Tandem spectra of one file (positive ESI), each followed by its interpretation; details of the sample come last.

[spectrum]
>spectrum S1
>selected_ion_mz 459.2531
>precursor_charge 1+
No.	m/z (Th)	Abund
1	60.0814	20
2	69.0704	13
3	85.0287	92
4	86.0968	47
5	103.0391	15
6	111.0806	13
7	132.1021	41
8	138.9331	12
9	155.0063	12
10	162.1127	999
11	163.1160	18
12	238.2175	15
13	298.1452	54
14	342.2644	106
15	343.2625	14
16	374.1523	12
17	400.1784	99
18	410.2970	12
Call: Ranked ion formulas (unconfirmed): C22H39N2O6S+ (87% of fragment height). Fragments with one fitting formula: 85.0287 C4H5O2+. Eluted at 265 s.

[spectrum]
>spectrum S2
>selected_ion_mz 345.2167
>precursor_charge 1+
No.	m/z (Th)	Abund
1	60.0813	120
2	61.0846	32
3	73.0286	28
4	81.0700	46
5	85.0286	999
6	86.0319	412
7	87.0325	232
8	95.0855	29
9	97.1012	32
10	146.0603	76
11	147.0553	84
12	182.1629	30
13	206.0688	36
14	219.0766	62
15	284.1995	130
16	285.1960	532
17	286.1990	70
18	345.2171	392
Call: Likely formula C20H28N2O3 ([M+H]+, ion C20H29N2O3+). A better scan would help confirm this. Estimated probability 0.79. Eluted at 265 s.
Annotated peaks: 345.2171: C20H29N2O3+ (precursor); 285.1960: C18H25N2O+ loss of C2H4O2; 284.1995: C19H26NO+ loss of CH3NO2; 219.0766: C11H11N2O3+ loss of C9H18; 147.0553: C8H7N2O+ loss of C12H22O2; 146.0603: C9H8NO+ loss of C11H21NO2; 85.0286: C4H5O2+; 81.0700: C6H9+; 60.0813: C3H10N+

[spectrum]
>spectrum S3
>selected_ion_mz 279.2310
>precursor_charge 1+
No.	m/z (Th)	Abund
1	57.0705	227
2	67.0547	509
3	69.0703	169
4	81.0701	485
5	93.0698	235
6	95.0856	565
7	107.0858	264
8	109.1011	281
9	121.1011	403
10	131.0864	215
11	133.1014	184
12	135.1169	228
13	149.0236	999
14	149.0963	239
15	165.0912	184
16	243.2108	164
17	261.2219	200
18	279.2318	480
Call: The ion is C18H31O2+. Likely class: Fatty Acyls. Estimated probability 1.00. Eluted at 265 s.
Annotated peaks: 279.2318: C18H31O2+ (precursor); 261.2219: C18H29O+ loss of H2O; 243.2108: C18H27+ loss of 2 H2O; 165.0912: C10H13O2+ loss of C8H18; 149.0963: C10H13O+ loss of C8H18O; 135.1169: C10H15+ loss of C8H16O2; 133.1014: C10H13+ loss of C8H18O2; 131.0864: C10H11+ loss of C8H20O2; 121.1011: C9H13+ loss of C9H18O2; 109.1011: C8H13+ loss of C10H18O2; 107.0858: C8H11+ loss of C10H20O2; 95.0856: C7H11+ loss of C11H20O2; 93.0698: C7H9+ loss of C11H22O2; 81.0701: C6H9+ loss of C12H22O2; 69.0703: C5H9+; 67.0547: C5H7+; 57.0705: C4H9+

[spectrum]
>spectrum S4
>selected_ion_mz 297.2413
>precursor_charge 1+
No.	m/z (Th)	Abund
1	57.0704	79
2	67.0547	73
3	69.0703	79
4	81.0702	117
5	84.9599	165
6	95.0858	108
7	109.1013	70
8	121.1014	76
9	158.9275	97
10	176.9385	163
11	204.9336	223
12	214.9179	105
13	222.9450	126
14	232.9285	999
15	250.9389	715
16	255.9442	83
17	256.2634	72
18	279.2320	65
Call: Likely inorganic or metal-containing ion. Estimated probability 0.80. Eluted at 266 s.

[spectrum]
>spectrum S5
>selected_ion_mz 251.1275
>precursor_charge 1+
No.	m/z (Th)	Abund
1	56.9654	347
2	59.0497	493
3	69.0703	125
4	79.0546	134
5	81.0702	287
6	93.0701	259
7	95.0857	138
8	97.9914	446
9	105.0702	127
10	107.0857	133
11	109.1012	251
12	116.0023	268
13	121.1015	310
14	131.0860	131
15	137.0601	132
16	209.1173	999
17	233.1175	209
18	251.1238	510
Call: Precursor loses H2O to 233.1175, C2H2O to 209.1173, C6H10O4 to 105.0702. Fragments with one fitting formula: 131.0860 C10H11+, 121.1015 C9H13+, 109.1012 C8H13+, 107.0857 C8H11+, 105.0702 C8H9+, 95.0857 C7H11+, 93.0701 C7H9+, 81.0702 C6H9+, 79.0546 C6H7+, 69.0703 C5H9+, 59.0497 C3H7O+. Eluted at 267 s.

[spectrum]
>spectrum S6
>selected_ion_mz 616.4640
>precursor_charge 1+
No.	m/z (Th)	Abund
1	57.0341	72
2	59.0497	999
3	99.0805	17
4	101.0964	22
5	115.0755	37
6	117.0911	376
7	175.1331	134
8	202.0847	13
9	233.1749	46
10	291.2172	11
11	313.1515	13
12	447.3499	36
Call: [M+NH4]+ of C30H62O11, probably PPG (10), CC(O)COC(C)COC(C)COC(C)COC(C)COC(C)COC(C)COC(C)COC(C)COC(C)CO. Likely class: Organooxygen compounds. Estimated probability 0.81. Eluted at 267 s.
Annotated peaks: 233.1749: C12H25O4+; 175.1331: C9H19O3+; 117.0911: C6H13O2+; 59.0497: C3H7O+; 57.0341: C3H5O+
Possible structures for C30H62O11 [M+NH4]+ (probability): PPG (10), CC(O)COC(C)COC(C)COC(C)COC(C)COC(C)COC(C)COC(C)COC(C)COC(C)CO (81%); CC(O)COC(C)COC(C)COC(C)COC(C)COCC(C)OCC(C)OCC(C)OCC(C)OCC(C)O (6%); other (13%)

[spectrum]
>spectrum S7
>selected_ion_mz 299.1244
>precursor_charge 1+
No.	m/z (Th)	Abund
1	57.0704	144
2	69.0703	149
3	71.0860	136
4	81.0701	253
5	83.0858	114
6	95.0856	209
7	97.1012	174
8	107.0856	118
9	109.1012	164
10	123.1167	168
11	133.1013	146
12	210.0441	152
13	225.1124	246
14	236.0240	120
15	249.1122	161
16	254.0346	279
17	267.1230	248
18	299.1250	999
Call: Ion formula probably C16H20NaO4+. This ion alone may not settle the call. Estimated probability 0.57. Eluted at 268 s.
Annotated peaks: 299.1250: C16H20NaO4+ (precursor); 249.1122: C14H17O4+ loss of C2H3Na; 225.1124: C12H17O4+ loss of C4H3Na; 133.1013: C10H13+ loss of C6H7NaO4; 123.1167: C9H15+ loss of C7H5NaO4; 109.1012: C8H13+ loss of C8H7NaO4; 107.0856: C8H11+ loss of C8H9NaO4; 97.1012: C7H13+; 95.0856: C7H11+; 83.0858: C6H11+; 81.0701: C6H9+; 71.0860: C5H11+; 69.0703: C5H9+; 57.0704: C4H9+

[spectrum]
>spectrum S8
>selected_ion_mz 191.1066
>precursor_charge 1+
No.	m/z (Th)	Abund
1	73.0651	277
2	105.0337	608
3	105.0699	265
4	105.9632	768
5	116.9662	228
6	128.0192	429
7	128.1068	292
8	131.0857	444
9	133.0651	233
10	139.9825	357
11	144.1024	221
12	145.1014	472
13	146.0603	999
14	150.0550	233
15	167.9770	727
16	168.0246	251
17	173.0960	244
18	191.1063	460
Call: Ion formula probably C12H15O2+. Much of the strong signal is not assigned to this ion. Eluted at 268 s.

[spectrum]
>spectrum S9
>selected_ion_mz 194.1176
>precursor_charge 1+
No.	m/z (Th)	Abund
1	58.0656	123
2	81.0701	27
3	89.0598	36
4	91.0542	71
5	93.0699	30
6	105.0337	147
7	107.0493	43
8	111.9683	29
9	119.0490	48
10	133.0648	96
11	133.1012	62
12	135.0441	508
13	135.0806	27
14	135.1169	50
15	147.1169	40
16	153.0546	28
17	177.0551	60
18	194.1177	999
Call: Ion formula probably C11H16NO2+. Estimated probability 0.57. Eluted at 270 s.
Annotated peaks: 194.1177: C11H16NO2+ (precursor); 135.1169: C10H15+ loss of CHNO2; 135.0806: C9H11O+ loss of C2H5NO; 135.0441: C8H7O2+ loss of C3H9N; 133.1012: C10H13+ loss of CH3NO2; 133.0648: C9H9O+ loss of C2H7NO; 119.0490: C8H7O+ loss of C3H9NO; 107.0493: C7H7O+ loss of C4H9NO; 105.0337: C7H5O+ loss of C4H11NO; 93.0699: C7H9+ loss of C4H7NO2; 91.0542: C7H7+ loss of C4H9NO2; 81.0701: C6H9+ loss of C5H7NO2; 58.0656: C3H8N+ loss of C8H8O2

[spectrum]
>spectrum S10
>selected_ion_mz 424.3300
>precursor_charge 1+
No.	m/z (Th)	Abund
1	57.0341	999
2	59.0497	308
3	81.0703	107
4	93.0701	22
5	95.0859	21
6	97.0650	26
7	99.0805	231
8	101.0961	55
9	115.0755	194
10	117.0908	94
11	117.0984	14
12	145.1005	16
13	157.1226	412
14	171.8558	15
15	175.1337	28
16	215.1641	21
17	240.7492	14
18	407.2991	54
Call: Tentatively C=CCOCC(C)OCC(C)OCC(C)OCC(C)OCC(C)OCC(C)O (C21H42O7, [M+NH4]+). Likely class: Organooxygen compounds. Estimated probability 0.61. Eluted at 271 s.
Annotated peaks: 407.2991: C21H43O7+ loss of NH3; 157.1226: C9H17O2+; 117.0908: C6H13O2+; 115.0755: C6H11O2+; 101.0961: C6H13O+; 99.0805: C6H11O+; 81.0703: C6H9+; 59.0497: C3H7O+; 57.0341: C3H5O+
Possible structures for C21H42O7 [M+NH4]+ (probability): C=CCOCC(C)OCC(C)OCC(C)OCC(C)OCC(C)OCC(C)O (61%); C=CCOC(C)COC(C)COC(C)COC(C)COC(C)COC(C)CO (in silico) (3%); other (36%)

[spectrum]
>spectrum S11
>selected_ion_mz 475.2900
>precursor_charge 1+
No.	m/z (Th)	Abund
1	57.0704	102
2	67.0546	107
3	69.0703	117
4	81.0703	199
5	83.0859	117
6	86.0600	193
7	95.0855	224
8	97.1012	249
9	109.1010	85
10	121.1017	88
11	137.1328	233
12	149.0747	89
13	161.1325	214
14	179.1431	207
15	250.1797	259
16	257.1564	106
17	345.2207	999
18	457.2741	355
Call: Ion formula probably C24H43O9+. This ion alone may not settle the call. Eluted at 272 s.

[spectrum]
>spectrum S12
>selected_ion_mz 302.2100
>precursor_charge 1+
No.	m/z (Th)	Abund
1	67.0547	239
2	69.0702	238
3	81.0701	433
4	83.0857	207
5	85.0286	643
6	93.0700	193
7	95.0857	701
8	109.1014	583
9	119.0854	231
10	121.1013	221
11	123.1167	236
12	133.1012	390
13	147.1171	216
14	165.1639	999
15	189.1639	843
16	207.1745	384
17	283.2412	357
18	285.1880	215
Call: Ranked ion formulas (unconfirmed): C19H28NO2+ (91% of fragment height). Fragments with one fitting formula: 165.1639 C12H21+, 147.1171 C11H15+, 133.1012 C10H13+, 123.1167 C9H15+, 121.1013 C9H13+, 119.0854 C9H11+, 109.1014 C8H13+, 95.0857 C7H11+, 93.0700 C7H9+, 85.0286 C4H5O2+, 83.0857 C6H11+, 81.0701 C6H9+, 69.0702 C5H9+, 67.0547 C5H7+. Eluted at 273 s.

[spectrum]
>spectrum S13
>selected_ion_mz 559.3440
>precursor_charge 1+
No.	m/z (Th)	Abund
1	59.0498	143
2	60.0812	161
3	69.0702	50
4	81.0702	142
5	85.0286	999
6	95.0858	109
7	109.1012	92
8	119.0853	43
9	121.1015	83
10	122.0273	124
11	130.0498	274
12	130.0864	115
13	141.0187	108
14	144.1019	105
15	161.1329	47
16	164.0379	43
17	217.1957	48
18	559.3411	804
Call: Fragments with one fitting formula: 130.0498 C5H8NO3+, 121.1015 C9H13+, 109.1012 C8H13+, 95.0858 C7H11+, 85.0286 C4H5O2+, 81.0702 C6H9+, 60.0812 C3H10N+, 59.0498 C3H7O+. Commonly read as 85.0286 (the acylcarnitine marker), though other structures fit. Eluted at 273 s.

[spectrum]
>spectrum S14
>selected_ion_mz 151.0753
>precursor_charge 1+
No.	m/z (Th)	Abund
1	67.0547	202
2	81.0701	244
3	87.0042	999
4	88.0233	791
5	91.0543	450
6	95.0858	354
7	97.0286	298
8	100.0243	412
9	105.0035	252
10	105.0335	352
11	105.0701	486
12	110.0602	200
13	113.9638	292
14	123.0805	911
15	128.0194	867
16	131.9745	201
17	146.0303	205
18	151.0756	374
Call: The ion is C9H11O2+. Possibly formed in the source. Eluted at 274 s.

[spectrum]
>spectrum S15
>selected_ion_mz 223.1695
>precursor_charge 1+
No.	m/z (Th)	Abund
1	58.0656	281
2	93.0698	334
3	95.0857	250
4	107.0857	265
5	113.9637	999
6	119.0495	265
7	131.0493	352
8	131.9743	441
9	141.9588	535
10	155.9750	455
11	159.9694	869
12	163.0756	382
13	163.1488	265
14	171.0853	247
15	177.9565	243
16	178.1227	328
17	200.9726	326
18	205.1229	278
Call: Ion formula probably C14H23O2+. Much of the strong signal is not assigned to this ion. Eluted at 274 s.

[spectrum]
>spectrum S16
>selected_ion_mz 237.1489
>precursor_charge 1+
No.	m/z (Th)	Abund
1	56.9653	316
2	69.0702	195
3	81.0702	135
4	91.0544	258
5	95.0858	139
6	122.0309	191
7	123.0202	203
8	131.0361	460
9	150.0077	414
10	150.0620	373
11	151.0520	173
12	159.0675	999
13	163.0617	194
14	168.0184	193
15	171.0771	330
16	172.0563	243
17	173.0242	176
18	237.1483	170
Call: Ion formula probably C14H21O3+. Much of the strong signal is not assigned to this ion. Eluted at 275 s.

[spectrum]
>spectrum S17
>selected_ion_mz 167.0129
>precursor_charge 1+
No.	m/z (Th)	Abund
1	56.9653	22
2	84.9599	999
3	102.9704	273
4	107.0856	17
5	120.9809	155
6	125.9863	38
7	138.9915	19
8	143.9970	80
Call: Likely calcium adduct ion: CaC5H7N2O2+. Estimated probability 0.89. Eluted at 276 s.

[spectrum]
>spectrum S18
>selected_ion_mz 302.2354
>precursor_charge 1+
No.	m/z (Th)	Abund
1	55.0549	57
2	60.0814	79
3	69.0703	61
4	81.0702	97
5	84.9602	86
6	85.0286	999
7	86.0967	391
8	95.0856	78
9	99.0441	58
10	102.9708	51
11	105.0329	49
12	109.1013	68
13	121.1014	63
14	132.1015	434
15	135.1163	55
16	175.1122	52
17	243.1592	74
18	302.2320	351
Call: Fragments with one fitting formula: 109.1013 C8H13+, 95.0856 C7H11+, 86.0967 C5H12N+, 85.0286 C4H5O2+, 81.0702 C6H9+, 69.0703 C5H9+, 60.0814 C3H10N+, 55.0549 C4H7+. Commonly read as 86.0967 (leucine or isoleucine immonium), 85.0286 (the acylcarnitine marker), though other structures fit. Eluted at 277 s.

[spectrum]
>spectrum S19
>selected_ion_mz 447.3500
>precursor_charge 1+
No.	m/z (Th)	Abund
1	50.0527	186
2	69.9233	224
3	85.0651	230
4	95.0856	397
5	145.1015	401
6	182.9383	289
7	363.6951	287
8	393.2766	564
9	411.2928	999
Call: Fragments with one fitting formula: 145.1015 C11H13+, 95.0856 C7H11+, 85.0651 C5H9O+. Eluted at 278 s.

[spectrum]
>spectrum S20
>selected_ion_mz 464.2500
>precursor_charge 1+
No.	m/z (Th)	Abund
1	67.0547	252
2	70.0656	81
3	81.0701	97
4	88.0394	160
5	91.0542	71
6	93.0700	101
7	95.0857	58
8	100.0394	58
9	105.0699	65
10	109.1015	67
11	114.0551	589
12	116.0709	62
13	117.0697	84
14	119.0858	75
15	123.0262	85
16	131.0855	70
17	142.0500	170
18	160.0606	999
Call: Fragments with one fitting formula: 142.0500 C6H8NO3+, 131.0855 C10H11+, 119.0858 C9H11+, 117.0697 C9H9+, 116.0709 C5H10NO2+, 114.0551 C5H8NO2+, 109.1015 C8H13+, 105.0699 C8H9+, 100.0394 C4H6NO2+, 95.0857 C7H11+, 93.0700 C7H9+, 91.0542 C7H7+, 88.0394 C3H6NO2+, 81.0701 C6H9+, 70.0656 C4H8N+, 67.0547 C5H7+. Eluted at 278 s.

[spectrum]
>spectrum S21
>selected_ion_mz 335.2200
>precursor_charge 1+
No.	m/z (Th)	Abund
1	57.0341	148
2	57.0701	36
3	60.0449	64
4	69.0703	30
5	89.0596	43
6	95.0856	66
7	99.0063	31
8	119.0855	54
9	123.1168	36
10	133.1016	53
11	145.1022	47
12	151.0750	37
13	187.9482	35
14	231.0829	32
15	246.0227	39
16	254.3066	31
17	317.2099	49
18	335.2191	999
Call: Precursor loses H2O to 317.2099. Fragments with one fitting formula: 133.1016 C10H13+, 123.1168 C9H15+, 119.0855 C9H11+, 95.0856 C7H11+, 89.0596 C4H9O2+, 69.0703 C5H9+, 60.0449 C2H6NO+, 57.0701 C4H9+, 57.0341 C3H5O+. Commonly read as 89.0596 (polyethylene glycol unit), though other structures fit. Eluted at 278 s.

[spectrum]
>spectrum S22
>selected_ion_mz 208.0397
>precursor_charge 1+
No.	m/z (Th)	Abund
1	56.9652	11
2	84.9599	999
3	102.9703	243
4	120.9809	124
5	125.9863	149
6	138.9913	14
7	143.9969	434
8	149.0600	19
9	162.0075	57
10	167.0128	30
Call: Likely calcium adduct ion: CaC7H10N3O2+. Estimated probability 0.80. Eluted at 282 s.

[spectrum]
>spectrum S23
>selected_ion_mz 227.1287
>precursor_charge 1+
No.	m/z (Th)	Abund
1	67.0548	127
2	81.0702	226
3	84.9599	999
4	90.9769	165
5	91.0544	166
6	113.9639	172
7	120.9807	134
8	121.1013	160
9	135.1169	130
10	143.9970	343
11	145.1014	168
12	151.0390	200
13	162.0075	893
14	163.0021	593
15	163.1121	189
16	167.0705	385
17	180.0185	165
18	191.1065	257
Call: Ion formula probably C12H19O4+. A better scan would help confirm this. Much of the strong signal is not assigned to this ion. Eluted at 282 s.

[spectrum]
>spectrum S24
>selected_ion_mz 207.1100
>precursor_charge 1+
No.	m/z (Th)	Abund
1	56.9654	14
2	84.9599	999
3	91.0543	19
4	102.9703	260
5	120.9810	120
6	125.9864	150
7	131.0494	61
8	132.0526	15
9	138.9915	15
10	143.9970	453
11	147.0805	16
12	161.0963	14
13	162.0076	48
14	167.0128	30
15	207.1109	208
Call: Ion formula probably C9H16N2NaO2+. This ion alone may not settle the call. Much of the strong signal is not assigned to this ion. Eluted at 283 s.

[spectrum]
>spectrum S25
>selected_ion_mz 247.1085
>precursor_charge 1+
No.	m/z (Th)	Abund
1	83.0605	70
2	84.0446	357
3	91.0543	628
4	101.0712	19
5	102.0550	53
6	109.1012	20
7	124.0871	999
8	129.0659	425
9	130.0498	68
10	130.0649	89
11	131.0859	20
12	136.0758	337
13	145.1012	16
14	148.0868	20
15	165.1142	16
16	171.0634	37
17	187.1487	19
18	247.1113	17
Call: [M+H]+ of C13H14N2O3, probably Antineoplaston A10, O=C1CCC(NC(=O)Cc2ccccc2)C(=O)N1. Estimated probability 0.77. Eluted at 283 s.
Annotated peaks: 136.0758: C8H10NO+ loss of C5H5NO2; 130.0649: C9H8N+ loss of C4H7NO3; 130.0498: C5H8NO3+ loss of C8H7N; 129.0659: C5H9N2O2+ loss of C8H6O; 102.0550: C4H8NO2+ loss of C9H7NO; 91.0543: C7H7+ benzyl/tropylium; 84.0446: C4H6NO+ loss of C9H9NO2; 83.0605: C4H7N2+ loss of C9H8O3
Possible structures (probability): Antineoplaston A10, O=C1CCC(NC(=O)Cc2ccccc2)C(=O)N1 as [M+H]+ (77%); Phenylacetylglutamine, NC(=O)CCC(NC(=O)Cc1ccccc1)C(=O)O as [M+H-H2O]+ (14%); other (9%)

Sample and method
Organism or sample type: Homo sapiens
Mass spectrometer: Q Exactive
Material: urine
Extract: methanol
Method: C18 positive ESI, Q Exactive
Clinical group: healthy
Project: Amerindians UrbanizationGradient
Keywords: feces, urine, skin, urban
MassIVE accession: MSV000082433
